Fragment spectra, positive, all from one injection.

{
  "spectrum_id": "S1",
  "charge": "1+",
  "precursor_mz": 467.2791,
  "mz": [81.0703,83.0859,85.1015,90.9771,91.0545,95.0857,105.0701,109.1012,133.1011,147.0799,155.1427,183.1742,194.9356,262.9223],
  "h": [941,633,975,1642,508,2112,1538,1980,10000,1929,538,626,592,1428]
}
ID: Ranked ion formulas (unconfirmed): C29H39O5+, score 0.33; C30H35N4O+, score 0.19. Fragments with one fitting formula: 133.1011 C10H13+, 109.1012 C8H13+, 105.0701 C8H9+, 95.0857 C7H11+, 91.0545 C7H7+, 85.1015 C6H13+, 83.0859 C6H11+, 81.0703 C6H9+. The spectrum may be mixed. Elutes at 7.1 min. Collision energy 25.

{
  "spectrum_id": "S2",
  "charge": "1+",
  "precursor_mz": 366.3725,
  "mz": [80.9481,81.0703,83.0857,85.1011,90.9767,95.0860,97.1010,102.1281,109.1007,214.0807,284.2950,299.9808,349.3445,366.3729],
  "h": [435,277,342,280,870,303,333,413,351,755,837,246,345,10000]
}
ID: Ion formula probably C24H48NO+. A better scan would help confirm this. Elutes at 7.1 min. Collision energy 25.

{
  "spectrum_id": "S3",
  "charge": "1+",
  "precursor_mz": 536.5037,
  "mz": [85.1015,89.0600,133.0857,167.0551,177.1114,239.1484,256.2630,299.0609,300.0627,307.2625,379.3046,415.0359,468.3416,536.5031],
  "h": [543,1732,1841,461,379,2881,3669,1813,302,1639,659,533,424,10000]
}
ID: Fragments with one fitting formula: 133.0857 C6H13O3+, 89.0600 C4H9O2+, 85.1015 C6H13+. The spectrum may be mixed. Elutes at 7.1 min. Collision energy 25.

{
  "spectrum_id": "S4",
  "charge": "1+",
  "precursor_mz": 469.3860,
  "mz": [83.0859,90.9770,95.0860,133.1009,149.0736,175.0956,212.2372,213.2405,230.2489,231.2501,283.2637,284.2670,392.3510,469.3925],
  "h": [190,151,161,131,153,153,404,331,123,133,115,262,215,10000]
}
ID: Fragments with one fitting formula: 133.1009 C10H13+, 95.0860 C7H11+, 83.0859 C6H11+. Elutes at 7.1 min. Collision energy 25.

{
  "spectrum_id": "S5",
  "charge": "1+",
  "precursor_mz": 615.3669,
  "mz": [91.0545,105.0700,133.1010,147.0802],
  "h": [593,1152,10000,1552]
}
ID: Ranked ion formulas (unconfirmed): C39H51O6+, score 0.83. The first would be C39H50O6 as [M+H]+. If C39H51O6+: fragments: 147.0802 C10H11O+, 133.1010 C10H13+, 105.0700 C8H9+, 91.0545 C7H7+. Elutes at 7.1 min. Collision energy 25.

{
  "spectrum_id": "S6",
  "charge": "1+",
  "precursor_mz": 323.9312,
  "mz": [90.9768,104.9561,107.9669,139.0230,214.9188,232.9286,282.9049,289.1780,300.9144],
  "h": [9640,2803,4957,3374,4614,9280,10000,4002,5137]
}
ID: Reads as inorganic or metal-containing ion. Elutes at 7.1 min. Collision energy 25.

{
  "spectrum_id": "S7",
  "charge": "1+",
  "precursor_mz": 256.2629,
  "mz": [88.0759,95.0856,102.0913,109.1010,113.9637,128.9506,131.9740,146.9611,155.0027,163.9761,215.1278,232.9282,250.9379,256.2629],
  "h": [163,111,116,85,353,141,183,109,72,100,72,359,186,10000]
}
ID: Ion formula probably C16H34NO+. This spectrum alone may not be enough to confirm it. Elutes at 7.1 min. Collision energy 25.

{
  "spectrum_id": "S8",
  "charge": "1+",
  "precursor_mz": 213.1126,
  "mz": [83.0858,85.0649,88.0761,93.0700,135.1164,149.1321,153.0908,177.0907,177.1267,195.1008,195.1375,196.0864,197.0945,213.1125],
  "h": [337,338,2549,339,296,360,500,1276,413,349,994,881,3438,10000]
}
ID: Likely formula C12H12N4 ([M+H]+, ion C12H13N4+). Elutes at 7.1 min. Collision energy 25.

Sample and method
Species: Homo sapiens
Instrument: ABI Sciex 6600 TripleTOF
Strain: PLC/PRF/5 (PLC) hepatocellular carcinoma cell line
Genotype: circLARP2 knockout
Material: Cultured cells
Sample: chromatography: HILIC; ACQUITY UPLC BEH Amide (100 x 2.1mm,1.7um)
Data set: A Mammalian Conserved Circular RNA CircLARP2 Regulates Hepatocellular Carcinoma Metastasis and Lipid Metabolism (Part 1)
